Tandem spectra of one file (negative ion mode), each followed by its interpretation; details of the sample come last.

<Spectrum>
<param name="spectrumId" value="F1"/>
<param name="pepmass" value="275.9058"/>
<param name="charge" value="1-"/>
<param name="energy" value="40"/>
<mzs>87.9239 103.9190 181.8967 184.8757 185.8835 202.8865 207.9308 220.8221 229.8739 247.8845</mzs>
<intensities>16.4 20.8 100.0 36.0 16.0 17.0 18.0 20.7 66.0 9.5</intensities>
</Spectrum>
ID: Likely inorganic or metal-containing ion. The spectrum may be mixed. Retention 179 s.

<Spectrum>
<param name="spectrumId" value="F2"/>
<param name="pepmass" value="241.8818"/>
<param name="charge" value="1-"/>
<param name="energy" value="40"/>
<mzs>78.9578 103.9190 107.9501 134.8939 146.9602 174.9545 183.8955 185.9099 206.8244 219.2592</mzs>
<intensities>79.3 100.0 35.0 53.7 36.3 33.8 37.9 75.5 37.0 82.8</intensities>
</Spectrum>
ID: Likely inorganic or metal-containing ion. The spectrum may be mixed. Retention 179 s.

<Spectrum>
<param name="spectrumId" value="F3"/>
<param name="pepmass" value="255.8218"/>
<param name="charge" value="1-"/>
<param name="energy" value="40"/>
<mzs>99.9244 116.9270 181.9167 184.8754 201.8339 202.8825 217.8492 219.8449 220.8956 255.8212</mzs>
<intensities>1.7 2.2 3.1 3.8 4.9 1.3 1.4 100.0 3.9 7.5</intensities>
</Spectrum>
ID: Likely inorganic or metal-containing ion. Retention 180 s.

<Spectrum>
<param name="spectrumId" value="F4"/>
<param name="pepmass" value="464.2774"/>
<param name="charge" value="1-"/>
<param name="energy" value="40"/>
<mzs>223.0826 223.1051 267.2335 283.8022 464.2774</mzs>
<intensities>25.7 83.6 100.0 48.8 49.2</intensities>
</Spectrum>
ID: Tentative composition C22H43NO7P-. Retention 173 s.

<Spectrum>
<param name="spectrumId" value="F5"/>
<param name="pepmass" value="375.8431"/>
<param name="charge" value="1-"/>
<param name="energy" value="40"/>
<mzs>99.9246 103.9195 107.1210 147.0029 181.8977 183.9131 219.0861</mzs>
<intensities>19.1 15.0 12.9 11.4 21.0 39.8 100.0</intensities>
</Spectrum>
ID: Likely inorganic or metal-containing ion. Retention 179 s.

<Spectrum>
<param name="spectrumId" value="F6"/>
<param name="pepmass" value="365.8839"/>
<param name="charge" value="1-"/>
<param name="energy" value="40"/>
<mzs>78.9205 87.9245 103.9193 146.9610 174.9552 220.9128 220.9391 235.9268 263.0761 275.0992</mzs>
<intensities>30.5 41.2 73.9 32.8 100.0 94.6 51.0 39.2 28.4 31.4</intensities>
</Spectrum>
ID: Likely inorganic or metal-containing ion. Retention 176 s.

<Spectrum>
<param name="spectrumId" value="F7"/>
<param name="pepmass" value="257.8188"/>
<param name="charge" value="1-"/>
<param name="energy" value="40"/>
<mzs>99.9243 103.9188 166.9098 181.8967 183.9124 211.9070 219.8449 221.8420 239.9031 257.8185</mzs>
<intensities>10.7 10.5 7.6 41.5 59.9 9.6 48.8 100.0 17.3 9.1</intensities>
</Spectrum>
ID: Likely inorganic or metal-containing ion. The spectrum may be mixed. Retention 180 s.

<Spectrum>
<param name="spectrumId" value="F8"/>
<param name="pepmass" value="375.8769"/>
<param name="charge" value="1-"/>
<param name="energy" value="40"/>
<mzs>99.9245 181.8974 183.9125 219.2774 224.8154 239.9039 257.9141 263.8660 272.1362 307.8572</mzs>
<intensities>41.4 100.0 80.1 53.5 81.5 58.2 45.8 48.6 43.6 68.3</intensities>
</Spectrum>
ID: Likely inorganic or metal-containing ion. The spectrum may be mixed. Retention 179 s.

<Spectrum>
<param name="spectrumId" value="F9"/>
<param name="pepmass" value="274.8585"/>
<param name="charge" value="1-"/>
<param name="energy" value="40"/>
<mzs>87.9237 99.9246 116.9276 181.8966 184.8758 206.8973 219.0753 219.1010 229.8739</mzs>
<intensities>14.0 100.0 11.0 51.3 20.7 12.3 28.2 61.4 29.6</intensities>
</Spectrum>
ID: Likely inorganic or metal-containing ion. Retention 180 s.

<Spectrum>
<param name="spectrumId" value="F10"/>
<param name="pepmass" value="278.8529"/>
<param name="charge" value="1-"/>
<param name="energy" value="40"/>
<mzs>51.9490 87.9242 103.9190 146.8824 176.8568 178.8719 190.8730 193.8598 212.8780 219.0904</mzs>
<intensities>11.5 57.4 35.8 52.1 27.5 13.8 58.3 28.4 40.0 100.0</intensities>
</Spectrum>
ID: Likely inorganic or metal-containing ion. Retention 177 s.

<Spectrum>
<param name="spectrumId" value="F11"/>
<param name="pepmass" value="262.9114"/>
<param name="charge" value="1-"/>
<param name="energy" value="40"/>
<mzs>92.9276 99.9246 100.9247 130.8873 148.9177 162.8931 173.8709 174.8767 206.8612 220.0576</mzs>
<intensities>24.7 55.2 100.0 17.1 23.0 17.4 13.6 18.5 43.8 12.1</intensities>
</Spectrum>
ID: Likely inorganic or metal-containing ion. The spectrum may be mixed. Retention 178 s.

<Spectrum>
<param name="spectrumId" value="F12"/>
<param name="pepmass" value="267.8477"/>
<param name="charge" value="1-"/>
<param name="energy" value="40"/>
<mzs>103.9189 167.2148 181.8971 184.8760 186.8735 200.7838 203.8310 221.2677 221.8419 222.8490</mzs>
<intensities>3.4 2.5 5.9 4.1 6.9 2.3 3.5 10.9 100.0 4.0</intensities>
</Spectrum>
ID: Likely inorganic or metal-containing ion. Retention 179 s.

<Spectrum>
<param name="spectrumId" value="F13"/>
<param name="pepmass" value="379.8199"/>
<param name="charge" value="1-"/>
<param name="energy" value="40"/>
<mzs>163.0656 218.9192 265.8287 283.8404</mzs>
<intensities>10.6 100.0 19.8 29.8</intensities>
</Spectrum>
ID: Likely inorganic or metal-containing ion. Retention 178 s.

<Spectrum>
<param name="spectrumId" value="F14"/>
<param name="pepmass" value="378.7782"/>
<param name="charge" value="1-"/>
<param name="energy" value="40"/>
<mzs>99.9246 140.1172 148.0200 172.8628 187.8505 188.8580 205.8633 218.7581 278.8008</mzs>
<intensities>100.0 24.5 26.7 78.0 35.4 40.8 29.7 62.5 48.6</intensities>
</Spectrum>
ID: Likely inorganic or metal-containing ion. Retention 173 s.

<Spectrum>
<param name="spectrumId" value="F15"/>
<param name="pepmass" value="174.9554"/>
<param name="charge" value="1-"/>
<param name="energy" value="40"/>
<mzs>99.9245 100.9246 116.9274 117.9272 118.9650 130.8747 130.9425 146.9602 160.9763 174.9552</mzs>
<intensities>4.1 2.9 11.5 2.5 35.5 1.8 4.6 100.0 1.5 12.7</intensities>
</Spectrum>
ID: Likely inorganic or metal-containing ion. Retention 180 s.

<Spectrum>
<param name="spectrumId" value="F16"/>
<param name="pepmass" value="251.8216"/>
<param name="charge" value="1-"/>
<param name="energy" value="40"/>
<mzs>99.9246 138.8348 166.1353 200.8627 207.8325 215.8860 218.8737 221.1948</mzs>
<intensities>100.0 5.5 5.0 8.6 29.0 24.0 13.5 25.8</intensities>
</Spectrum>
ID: Likely inorganic or metal-containing ion. The spectrum may be mixed. Retention 177 s.

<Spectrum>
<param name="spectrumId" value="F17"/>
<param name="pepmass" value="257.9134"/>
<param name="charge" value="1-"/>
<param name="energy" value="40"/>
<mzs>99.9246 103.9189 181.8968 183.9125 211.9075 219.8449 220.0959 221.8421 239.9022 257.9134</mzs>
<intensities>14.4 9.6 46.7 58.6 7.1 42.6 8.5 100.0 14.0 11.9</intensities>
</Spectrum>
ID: Likely inorganic or metal-containing ion. Retention 174 s.

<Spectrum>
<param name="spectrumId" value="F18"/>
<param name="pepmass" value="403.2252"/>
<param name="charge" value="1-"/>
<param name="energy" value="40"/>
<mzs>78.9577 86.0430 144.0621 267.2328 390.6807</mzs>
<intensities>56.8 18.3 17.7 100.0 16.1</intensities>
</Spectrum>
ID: [M-H]- of C20H37O6P; best candidate, uncertain: CCCCCCC1CC1CCCCCCCC(=O)OCC1COP(=O)(O)O1. The spectrum may be mixed. Retention 177 s.
Peaks: m/z 267.2328 C17H31O2-; m/z 78.9577 O3P-
Possible structures for C20H37O6P [M-H]- (probability): 0.52 CCCCCCC1CC1CCCCCCCC(=O)OCC1COP(=O)(O)O1; 0.48 none of these

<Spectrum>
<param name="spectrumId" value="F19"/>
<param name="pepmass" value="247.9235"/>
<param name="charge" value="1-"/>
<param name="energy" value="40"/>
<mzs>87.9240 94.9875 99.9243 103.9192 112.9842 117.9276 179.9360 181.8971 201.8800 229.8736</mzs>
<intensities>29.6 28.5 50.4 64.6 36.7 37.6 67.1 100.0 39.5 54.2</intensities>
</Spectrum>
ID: Likely inorganic or metal-containing ion. The spectrum may be mixed. Retention 175 s.

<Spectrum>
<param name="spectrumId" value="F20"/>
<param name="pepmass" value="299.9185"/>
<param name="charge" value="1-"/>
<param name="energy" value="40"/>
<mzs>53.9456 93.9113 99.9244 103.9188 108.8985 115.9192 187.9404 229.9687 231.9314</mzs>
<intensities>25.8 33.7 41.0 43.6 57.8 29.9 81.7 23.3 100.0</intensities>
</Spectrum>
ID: Likely inorganic or metal-containing ion. Retention 176 s.

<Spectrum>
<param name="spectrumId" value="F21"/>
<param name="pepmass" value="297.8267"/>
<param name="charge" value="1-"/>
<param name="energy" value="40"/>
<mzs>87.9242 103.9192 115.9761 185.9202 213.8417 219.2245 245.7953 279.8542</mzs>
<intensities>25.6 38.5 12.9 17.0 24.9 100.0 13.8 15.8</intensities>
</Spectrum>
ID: Likely inorganic or metal-containing ion. The spectrum may be mixed. Retention 175 s.

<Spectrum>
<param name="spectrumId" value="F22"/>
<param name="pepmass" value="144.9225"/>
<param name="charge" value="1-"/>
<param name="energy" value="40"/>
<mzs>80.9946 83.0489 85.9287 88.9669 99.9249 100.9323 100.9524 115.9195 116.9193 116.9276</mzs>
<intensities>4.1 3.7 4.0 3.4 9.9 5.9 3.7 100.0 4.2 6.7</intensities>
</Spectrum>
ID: Likely inorganic or metal-containing ion. Retention 173 s.

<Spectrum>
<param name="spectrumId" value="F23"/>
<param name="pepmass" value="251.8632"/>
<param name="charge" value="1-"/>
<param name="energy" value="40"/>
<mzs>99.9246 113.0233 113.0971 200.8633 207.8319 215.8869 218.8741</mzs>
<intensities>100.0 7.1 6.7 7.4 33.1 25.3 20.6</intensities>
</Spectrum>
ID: Likely inorganic or metal-containing ion. The spectrum may be mixed. Retention 177 s.

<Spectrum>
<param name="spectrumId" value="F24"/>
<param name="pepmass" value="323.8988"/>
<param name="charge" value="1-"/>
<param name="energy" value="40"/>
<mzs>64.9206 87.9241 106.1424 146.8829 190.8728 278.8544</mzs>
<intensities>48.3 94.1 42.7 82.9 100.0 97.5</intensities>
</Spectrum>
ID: Likely inorganic or metal-containing ion. Retention 174 s.

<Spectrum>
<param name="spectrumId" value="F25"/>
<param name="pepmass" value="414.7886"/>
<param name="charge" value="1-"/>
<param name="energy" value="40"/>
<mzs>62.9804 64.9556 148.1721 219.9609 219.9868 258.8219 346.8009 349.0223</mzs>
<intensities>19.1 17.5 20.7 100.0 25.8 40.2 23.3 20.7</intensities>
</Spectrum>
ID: Likely inorganic or metal-containing ion. Retention 174 s.

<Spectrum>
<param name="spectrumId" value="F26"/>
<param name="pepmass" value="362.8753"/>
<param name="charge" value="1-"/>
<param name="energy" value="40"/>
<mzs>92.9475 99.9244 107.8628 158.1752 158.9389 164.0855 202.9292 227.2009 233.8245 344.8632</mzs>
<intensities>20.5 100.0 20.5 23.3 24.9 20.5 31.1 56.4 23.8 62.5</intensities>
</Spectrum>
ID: Likely inorganic or metal-containing ion. Retention 181 s.

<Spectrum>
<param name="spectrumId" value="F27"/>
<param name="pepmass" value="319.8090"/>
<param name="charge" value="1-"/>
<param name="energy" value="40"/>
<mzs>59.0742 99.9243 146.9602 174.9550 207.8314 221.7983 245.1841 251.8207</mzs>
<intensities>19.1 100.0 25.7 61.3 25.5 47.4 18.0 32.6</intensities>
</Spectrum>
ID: Likely inorganic or metal-containing ion. Retention 177 s.

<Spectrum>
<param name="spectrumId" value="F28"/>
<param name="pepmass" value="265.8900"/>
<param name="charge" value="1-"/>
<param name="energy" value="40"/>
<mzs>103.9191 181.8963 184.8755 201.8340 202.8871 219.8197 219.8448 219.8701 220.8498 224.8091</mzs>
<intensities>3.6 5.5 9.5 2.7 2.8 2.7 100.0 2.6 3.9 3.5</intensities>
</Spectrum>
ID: Likely inorganic or metal-containing ion. The spectrum may be mixed. Retention 180 s.

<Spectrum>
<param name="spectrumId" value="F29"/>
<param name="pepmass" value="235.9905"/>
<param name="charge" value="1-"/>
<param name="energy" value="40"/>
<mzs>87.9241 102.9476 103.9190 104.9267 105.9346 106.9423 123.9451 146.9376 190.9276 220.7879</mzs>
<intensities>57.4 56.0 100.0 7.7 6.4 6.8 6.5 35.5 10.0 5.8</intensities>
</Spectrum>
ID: Likely inorganic or metal-containing ion. The spectrum may be mixed. Retention 175 s.

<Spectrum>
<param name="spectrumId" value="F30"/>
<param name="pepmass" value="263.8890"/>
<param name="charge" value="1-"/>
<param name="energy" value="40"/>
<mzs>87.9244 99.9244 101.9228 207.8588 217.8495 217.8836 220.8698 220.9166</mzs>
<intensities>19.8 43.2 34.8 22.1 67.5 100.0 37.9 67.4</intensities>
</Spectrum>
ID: Likely inorganic or metal-containing ion. Retention 180 s.

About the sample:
Organism: Edwardsiella tarda
MS platform: Agilent 6470A
Medium: M9 minimal medium
Material: Bacterial cells
Treatment: exogenous L-arginine
Strain: ATCC 15947
Time: 5 h
Sample: sample source: Wild-type
Data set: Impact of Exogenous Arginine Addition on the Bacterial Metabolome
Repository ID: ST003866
